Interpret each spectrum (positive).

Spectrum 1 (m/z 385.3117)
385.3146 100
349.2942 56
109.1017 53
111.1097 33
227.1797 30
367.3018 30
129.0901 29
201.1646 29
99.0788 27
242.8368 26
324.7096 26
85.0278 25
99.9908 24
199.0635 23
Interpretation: Ion formula probably C26H41O2+. A better scan would help confirm this. RT 4.5 min.

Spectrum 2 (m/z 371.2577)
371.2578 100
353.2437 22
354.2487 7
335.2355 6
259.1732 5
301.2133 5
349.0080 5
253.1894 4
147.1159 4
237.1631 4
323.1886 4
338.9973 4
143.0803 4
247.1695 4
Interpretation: Ion formula probably C24H35O3+. RT 4.5 min.

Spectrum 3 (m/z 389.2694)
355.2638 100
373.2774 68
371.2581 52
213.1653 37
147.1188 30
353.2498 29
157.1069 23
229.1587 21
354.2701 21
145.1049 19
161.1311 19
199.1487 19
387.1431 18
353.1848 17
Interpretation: Ion formula C24H37O4+; adduct and structure open. RT 4.5 min.

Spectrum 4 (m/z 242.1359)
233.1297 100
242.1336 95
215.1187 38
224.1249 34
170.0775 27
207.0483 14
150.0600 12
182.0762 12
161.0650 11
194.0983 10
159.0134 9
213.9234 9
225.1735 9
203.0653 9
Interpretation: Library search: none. No formula scored well. Mass differences fit H2O to 224.1249. RT 4.6 min.

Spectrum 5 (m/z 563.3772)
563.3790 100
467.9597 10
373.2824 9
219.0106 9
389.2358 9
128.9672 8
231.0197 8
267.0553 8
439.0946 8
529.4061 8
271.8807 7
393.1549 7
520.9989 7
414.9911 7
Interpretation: Ion formula probably C27H56NaO10+. This ion alone may not settle the call. RT 4.6 min.

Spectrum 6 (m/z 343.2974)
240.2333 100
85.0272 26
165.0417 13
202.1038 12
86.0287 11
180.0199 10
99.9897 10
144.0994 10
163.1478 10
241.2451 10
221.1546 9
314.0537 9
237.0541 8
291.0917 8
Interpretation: Ion formula probably C19H39N2O3+. Class: Carboxylic acids and derivatives. Estimated probability 0.89. RT 4.6 min.
Peak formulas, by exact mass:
  85.0272 = C4H5O2+
  163.1478 = C12H19+
  240.2333 = C15H30NO+

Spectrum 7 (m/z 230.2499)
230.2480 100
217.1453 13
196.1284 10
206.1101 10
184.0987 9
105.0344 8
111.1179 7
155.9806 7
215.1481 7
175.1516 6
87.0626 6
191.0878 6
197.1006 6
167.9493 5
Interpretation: Ion formula probably C14H32NO+. A better scan would help confirm this. RT 4.6 min.

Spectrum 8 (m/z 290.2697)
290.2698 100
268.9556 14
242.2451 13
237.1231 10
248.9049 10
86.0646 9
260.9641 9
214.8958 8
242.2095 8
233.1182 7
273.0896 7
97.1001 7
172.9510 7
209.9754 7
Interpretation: Ion formula probably C16H36NO3+. A better scan would help confirm this. RT 4.7 min.

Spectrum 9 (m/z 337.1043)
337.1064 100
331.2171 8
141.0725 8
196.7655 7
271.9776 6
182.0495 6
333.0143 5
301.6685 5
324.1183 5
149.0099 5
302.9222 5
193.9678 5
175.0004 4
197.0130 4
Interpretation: Ion formula C18H18NaO5+; adduct and structure open. This ion alone may not settle the call. RT 4.7 min.

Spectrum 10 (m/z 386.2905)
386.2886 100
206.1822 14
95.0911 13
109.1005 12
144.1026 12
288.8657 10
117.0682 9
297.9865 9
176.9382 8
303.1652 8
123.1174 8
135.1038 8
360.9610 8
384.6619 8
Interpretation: Ion formula probably C21H40NO5+. A better scan would help confirm this. RT 4.7 min.

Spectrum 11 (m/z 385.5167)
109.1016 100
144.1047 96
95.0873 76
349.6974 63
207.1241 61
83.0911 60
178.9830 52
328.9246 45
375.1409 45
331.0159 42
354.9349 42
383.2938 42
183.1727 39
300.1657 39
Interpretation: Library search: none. No formula scored well. Low-mass fragments fit 109.1016 C8H13+. RT 4.7 min.

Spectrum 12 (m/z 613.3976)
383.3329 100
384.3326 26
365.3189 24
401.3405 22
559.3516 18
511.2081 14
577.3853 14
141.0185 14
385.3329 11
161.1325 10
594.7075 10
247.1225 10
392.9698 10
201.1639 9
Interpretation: Ion C33H57O10+, likely [M+H]+ of C33H56O10; structure open. RT 4.8 min.

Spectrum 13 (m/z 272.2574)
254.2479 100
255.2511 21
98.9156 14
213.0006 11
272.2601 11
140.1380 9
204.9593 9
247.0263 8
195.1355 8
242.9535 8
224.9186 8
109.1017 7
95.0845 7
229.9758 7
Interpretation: Ion formula probably C16H34NO2+. Estimated probability 0.56. RT 4.9 min.
Peak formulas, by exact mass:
  95.0845 = C7H11+
  109.1017 = C8H13+
  254.2479 = C16H32NO+ loss of H2O
  272.2601 = precursor

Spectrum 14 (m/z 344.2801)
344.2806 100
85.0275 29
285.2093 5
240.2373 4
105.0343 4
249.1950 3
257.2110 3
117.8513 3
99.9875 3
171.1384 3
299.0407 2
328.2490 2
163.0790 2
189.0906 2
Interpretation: Ion formula probably C19H38NO4+. Estimated probability 0.89. RT 4.9 min.
Peak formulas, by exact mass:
  85.0275 = C4H5O2+
  105.0343 = C7H5O+
  171.1384 = C10H19O2+
  257.2110 = C15H29O3+ loss of C4H9NO
  328.2490 = C18H34NO4+ loss of CH4
  344.2806 = precursor

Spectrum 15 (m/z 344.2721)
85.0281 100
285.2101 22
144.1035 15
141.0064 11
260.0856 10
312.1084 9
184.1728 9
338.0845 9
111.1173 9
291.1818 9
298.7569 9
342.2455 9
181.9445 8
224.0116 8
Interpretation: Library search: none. No formula scored well. Low-mass fragments fit 111.1173 C8H15+, 85.0281 C4H5O2+. RT 5.1 min.

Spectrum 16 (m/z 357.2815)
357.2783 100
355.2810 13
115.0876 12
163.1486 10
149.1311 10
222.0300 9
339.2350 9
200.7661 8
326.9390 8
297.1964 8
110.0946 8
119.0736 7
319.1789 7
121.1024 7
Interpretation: Ion formula probably C24H37O2+. A better scan would help confirm this. RT 5.2 min.

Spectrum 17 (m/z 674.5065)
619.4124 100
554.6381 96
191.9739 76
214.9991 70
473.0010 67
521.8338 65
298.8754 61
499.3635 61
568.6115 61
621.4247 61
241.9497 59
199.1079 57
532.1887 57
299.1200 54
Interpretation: Ion formula probably C33H72NO12+. A better scan would help confirm this. Much of the strong signal is not assigned to this ion. RT 5.2 min.

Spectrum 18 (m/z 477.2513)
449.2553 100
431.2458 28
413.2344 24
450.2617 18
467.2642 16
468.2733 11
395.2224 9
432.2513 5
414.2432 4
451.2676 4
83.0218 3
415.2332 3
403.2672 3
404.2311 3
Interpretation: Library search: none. Ranked ion formulas (unconfirmed): C25H38N2O5P+ 0.27; C27H33N4O4+ 0.20. Mass differences fit CO to 449.2553, CH2O2 to 431.2458, CH2O2 + H2O to 413.2344. RT 5.2 min.

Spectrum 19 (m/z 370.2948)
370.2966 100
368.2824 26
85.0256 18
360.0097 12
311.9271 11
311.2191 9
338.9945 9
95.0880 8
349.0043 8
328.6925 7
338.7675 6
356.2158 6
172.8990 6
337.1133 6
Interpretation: Ion formula probably C21H40NO4+. RT 5.2 min.

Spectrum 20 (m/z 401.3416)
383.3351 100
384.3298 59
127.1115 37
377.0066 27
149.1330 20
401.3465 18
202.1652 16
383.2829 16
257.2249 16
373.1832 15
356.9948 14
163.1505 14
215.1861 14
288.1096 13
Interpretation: Ion formula probably C27H45O2+. Much of the strong signal is not assigned to this ion. RT 5.3 min.

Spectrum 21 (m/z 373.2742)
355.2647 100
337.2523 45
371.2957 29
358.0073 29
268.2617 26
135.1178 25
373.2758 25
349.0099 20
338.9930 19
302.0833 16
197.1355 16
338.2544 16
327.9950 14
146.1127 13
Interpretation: Ion C24H37O3+, likely [M+H]+ of C24H36O3; structure open. Much of the strong signal is not assigned to this ion. RT 5.3 min.

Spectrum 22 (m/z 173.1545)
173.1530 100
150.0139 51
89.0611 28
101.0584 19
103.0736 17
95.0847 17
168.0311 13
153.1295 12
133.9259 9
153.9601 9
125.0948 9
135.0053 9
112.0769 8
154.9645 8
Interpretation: Ion C10H21O2+, likely [M+H]+ of C10H20O2; structure open. RT 5.4 min.

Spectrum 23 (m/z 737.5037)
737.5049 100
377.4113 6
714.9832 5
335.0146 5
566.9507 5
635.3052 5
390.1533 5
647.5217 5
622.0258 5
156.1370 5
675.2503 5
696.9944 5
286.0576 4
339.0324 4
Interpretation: Ion formula probably C36H74NaO13+. This ion alone may not settle the call. RT 5.4 min.

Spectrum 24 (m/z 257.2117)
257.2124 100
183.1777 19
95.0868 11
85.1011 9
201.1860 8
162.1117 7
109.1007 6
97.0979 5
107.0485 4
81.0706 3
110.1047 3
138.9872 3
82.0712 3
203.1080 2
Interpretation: Ion C15H29O3+, likely [M+H]+ of C15H28O3; structure open. RT 5.6 min.

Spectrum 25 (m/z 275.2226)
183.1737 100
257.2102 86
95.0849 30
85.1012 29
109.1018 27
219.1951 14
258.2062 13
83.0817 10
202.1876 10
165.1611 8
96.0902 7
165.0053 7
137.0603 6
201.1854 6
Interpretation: Probably MG 12:0, C15H30O4, as [M+H]+. Estimated probability 0.87. RT 5.6 min.
Peak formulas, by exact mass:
  85.1012 = C6H13+
  95.0849 = C7H11+
  109.1018 = C8H13+
  183.1737 = C12H23O+ loss of C3H8O3
  201.1854 = C12H25O2+ loss of C3H6O2
  219.1951 = C12H27O3+ loss of C3H4O
  257.2102 = C15H29O3+ loss of H2O

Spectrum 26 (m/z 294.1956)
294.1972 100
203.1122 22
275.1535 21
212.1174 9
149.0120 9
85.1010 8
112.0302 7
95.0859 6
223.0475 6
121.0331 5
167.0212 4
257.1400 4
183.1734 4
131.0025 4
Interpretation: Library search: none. No formula scored well. Low-mass fragments fit 95.0859 C7H11+, 85.1010 C6H13+. RT 5.6 min.

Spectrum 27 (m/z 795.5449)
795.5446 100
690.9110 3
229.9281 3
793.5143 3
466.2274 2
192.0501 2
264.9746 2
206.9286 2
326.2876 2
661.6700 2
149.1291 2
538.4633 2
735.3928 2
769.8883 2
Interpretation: Ion formula probably C39H80NaO14+. This ion alone may not settle the call. RT 5.7 min.

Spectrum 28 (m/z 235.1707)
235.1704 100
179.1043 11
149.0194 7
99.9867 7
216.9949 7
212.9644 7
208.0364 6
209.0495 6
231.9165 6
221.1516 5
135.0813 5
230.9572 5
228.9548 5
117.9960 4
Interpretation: Ion formula C15H23O2+; adduct and structure open. A better scan would help confirm this. RT 5.7 min.

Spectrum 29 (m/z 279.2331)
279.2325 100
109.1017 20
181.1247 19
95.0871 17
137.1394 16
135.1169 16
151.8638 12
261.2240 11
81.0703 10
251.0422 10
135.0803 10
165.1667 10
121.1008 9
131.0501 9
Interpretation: Ion formula probably C18H31O2+. RT 5.8 min.

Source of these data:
Organism: Homo sapiens
Mass spectrometer: impact
Method: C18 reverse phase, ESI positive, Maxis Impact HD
Clinical group: healthy
Time: day 0
Extract: ethanol-water (9:1)
Material: feces
Dataset: Malawi Legume Study
Accession: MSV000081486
